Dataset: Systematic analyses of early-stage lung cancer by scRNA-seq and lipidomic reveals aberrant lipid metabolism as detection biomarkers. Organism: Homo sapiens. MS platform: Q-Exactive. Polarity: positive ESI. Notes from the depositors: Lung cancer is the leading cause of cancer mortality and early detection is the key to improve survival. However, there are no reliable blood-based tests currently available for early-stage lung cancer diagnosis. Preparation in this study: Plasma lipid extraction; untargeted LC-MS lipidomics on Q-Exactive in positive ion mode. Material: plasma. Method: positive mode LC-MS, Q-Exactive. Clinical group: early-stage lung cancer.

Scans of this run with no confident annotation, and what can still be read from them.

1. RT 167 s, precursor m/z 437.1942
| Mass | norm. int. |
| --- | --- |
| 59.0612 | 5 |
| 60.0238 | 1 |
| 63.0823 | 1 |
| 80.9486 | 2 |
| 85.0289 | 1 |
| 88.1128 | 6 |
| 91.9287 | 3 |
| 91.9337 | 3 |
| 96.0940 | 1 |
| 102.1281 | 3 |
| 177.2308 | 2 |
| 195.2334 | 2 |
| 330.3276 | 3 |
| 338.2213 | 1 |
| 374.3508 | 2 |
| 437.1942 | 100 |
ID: Ion formula probably C24H30NaO6+. This scan alone may not settle the call.

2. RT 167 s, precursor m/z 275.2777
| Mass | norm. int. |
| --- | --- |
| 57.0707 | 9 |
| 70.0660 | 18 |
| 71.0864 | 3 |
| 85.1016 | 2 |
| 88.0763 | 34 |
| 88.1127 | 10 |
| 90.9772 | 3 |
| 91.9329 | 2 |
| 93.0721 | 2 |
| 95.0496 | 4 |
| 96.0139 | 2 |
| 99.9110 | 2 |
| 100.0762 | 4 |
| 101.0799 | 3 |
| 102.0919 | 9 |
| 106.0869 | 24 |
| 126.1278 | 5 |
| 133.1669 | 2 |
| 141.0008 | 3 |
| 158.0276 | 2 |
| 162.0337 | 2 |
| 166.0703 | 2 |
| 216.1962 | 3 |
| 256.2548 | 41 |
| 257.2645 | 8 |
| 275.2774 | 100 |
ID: Small ions: 71.0864 C5H11+, 70.0660 C4H8N+, 57.0707 C4H9+. Possible markers: 70.0660 (proline immonium). Formula: undetermined. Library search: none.

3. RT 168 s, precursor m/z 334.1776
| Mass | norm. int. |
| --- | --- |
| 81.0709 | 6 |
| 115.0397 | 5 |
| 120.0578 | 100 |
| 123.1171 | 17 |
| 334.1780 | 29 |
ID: Ion C16H29ClNO4+, likely [M+H]+ of C16H28ClNO4; structure open.
Fragment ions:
- 81.0709 C6H9+
- 115.0397 C5H7O3+
- 120.0578 C5H11ClN+
- 123.1171 C9H15+
- 334.1780 C16H29ClNO4+ precursor
Ranked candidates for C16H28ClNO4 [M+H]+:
- CC1(C)CC(OC(=O)CCCC(=O)O)CC(C)(C)N1CCCl (in silico) 14%
- something else 86%

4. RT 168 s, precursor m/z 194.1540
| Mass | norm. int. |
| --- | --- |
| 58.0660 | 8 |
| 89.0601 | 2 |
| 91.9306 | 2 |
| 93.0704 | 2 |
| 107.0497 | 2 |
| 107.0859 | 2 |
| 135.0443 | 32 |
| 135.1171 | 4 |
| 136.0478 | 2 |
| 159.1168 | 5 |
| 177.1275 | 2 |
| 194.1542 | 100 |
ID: Ion C12H20NO+, likely [M+H]+ of C12H19NO; structure open.

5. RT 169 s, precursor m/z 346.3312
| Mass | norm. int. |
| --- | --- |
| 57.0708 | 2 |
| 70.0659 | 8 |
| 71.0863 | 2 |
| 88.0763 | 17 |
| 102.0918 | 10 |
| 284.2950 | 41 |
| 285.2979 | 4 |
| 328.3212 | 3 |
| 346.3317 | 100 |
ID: Tentatively 2-[2-(2-hydroxyethoxy)ethyl-tetradecylamino]ethanol, CCCCCCCCCCCCCCN(CCO)CCOCCO or a related isomer (C20H43NO3, [M+H]+).
Fragment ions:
- 57.0708 C4H9+
- 70.0659 C4H8N+
- 71.0863 C5H11+
- 88.0763 C4H10NO+
- 102.0918 C5H12NO+
- 284.2950 C18H38NO+ (C2H6O2 lost)
- 328.3212 C20H42NO2+ (H2O lost)
- 346.3317 C20H44NO3+ precursor
Ranked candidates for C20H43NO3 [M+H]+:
- 2-[2-(2-hydroxyethoxy)ethyl-tetradecylamino]ethanol, CCCCCCCCCCCCCCN(CCO)CCOCCO 54%
- something else 46%

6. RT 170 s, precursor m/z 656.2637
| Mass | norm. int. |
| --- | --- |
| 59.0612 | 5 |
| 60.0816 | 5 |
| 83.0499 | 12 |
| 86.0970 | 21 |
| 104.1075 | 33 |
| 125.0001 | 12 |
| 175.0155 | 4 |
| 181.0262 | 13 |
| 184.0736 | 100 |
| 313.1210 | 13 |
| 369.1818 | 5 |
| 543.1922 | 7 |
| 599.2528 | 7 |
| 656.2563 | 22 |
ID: Small ions: 104.1075 C5H14NO+, 86.0970 C5H12N+. Possible markers: 104.1075 (choline). Formula: undetermined. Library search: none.

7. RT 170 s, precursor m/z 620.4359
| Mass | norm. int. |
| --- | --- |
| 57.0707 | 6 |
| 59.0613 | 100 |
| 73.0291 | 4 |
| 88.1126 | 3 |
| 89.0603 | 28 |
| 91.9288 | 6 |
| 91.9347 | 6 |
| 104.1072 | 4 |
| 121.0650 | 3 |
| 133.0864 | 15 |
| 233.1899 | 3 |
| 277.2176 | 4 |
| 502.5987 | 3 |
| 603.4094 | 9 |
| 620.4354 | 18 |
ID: The ion is C32H62NO10+. Much of the strong signal is not assigned to this ion.

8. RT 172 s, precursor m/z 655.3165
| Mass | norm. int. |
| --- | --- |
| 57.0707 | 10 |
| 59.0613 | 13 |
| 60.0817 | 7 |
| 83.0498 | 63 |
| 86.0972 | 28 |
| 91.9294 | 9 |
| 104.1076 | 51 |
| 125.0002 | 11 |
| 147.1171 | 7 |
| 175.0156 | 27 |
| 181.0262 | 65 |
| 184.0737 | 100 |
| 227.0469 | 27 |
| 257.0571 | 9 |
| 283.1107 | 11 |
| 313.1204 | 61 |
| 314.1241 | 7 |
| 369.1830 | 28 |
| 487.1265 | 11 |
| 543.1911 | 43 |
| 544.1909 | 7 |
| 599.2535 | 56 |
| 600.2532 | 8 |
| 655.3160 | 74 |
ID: Small ions: 147.1171 C11H15+, 104.1076 C5H14NO+, 86.0972 C5H12N+, 60.0817 C3H10N+, 59.0613 C2H7N2+, 57.0707 C4H9+. Possible markers: 104.1076 (choline). Ranked ion formulas (unconfirmed): C40H44N2NaO5+ 0.14. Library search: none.

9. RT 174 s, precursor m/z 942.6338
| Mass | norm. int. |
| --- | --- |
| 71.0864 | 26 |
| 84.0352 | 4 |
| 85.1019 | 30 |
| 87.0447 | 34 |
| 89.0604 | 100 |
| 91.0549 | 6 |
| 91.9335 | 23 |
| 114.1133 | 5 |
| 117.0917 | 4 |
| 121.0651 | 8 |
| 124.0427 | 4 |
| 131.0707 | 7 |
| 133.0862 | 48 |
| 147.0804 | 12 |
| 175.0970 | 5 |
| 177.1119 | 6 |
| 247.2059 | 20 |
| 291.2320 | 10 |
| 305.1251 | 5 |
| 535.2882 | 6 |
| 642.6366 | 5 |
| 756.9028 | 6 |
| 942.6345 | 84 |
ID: Tentatively CCCCCCCCCc1ccc(OCCOCCOCCOCCOCCOCCOCCOCCOCCOCCOCCOCCOCCOCCOCCOCCO)cc1 or a related isomer (C47H88O17, [M+NH4]+).
Fragment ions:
- 71.0864 C5H11+
- 85.1019 C6H13+
- 87.0447 C4H7O2+
- 89.0604 C4H9O2+
- 91.0549 C7H7+
- 117.0917 C6H13O2+
- 121.0651 C8H9O+
- 131.0707 C6H11O3+
- 133.0862 C6H13O3+
- 147.0804 C10H11O+
- 175.0970 C8H15O4+
- 177.1119 C8H17O4+
- 247.2059 C17H27O+
- 291.2320 C19H31O2+
- 305.1251 C13H21O8+
- 942.6345 C47H92NO17+ precursor
Ranked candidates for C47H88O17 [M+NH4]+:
- CCCCCCCCCc1ccc(OCCOCCOCCOCCOCCOCCOCCOCCOCCOCCOCCOCCOCCOCCOCCOCCO)cc1 37%
- CCCCCCC(C)(C)c1ccc(OCCOCCOCCOCCOCCOCCOCCOCCOCCOCCOCCOCCOCCOCCOCCOCCO)cc1 7%
- CCCCCC(C)(CC)c1ccc(OCCOCCOCCOCCOCCOCCOCCOCCOCCOCCOCCOCCOCCOCCOCCOCCO)cc1 6%
- CCCC(C)(CC(C)C)c1ccc(OCCOCCOCCOCCOCCOCCOCCOCCOCCOCCOCCOCCOCCOCCOCCOCCO)cc1 6%
- something else 44%

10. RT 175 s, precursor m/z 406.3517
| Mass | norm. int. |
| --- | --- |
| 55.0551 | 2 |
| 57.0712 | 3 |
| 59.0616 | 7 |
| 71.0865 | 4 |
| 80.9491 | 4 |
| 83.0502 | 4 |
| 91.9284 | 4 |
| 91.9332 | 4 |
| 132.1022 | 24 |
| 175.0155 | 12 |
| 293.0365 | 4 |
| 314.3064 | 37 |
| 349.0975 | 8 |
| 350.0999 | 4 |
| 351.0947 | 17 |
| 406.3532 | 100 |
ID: Small ions: 83.0502 C5H7O+, 71.0865 C5H11+, 59.0616 C2H7N2+, 57.0712 C4H9+, 55.0551 C4H7+. Formula: undetermined. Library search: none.

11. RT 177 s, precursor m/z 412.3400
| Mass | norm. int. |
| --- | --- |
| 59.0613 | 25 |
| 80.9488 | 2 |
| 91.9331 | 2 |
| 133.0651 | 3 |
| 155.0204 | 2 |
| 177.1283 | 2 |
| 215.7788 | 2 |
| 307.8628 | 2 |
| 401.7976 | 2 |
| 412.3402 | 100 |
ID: The ion is C22H47NNaO4+. This ion alone may not settle the call.

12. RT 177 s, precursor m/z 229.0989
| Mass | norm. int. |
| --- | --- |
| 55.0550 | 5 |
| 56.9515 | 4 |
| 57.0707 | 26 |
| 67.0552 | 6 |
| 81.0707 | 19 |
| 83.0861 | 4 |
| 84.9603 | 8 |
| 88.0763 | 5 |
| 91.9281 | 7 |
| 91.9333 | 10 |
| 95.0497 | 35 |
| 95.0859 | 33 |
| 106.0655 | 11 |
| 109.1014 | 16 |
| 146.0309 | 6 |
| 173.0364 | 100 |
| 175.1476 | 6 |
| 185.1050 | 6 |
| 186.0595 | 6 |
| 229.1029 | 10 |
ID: Ion C11H18O3P+, likely [M+H]+ of C11H17O3P; structure open. Likely class: Benzene and substituted derivatives.
Fragment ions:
- 55.0550 C4H7+
- 57.0707 C4H9+
- 67.0552 C5H7+
- 81.0707 C6H9+
- 83.0861 C6H11+
- 95.0859 C7H11+
- 109.1014 C8H13+
- 173.0364 C7H10O3P+ (C4H8 lost)
Ranked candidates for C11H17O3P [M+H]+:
- (4-tert-butylphenoxy)-methylphosphinic acid, CC(C)(C)c1ccc(OP(C)(=O)O)cc1 10%
- [butoxy(methyl)phosphoryl]oxybenzene, CCCCOP(C)(=O)Oc1ccccc1 5%
- something else 85%

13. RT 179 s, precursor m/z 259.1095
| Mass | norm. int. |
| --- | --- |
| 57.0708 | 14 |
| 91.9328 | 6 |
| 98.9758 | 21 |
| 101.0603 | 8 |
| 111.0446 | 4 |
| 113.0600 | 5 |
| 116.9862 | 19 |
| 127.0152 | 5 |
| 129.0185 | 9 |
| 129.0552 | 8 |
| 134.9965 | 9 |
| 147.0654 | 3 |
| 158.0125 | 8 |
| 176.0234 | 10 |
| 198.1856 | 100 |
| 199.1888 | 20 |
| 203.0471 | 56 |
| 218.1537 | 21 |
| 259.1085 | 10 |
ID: Ion formula probably C12H20O4P+. Much of the strong signal is not assigned to this ion.

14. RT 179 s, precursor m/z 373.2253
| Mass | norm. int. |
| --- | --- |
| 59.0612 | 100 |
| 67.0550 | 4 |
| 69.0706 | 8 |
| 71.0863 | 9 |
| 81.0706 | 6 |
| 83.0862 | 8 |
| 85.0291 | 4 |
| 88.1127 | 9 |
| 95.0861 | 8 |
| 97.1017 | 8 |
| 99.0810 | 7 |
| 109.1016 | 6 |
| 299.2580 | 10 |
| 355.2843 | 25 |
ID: Ion formula probably C18H34N2O4P+. This ion alone may not settle the call.
Fragment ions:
- 59.0612 C2H7N2+
- 69.0706 C5H9+
- 71.0863 C5H11+
- 81.0706 C6H9+
- 83.0862 C6H11+
- 88.1127 C5H14N+
- 95.0861 C7H11+
- 97.1017 C7H13+
- 99.0810 C6H11O+
- 109.1016 C8H13+

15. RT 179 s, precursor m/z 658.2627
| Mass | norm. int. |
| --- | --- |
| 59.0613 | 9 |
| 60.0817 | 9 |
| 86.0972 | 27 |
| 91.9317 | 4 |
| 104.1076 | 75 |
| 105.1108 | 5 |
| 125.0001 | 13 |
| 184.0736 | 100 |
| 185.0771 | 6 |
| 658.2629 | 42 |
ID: Small ions: 104.1076 C5H14NO+, 86.0972 C5H12N+, 60.0817 C3H10N+, 59.0613 C2H7N2+. Possible markers: 104.1076 (choline). Formula: undetermined. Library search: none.
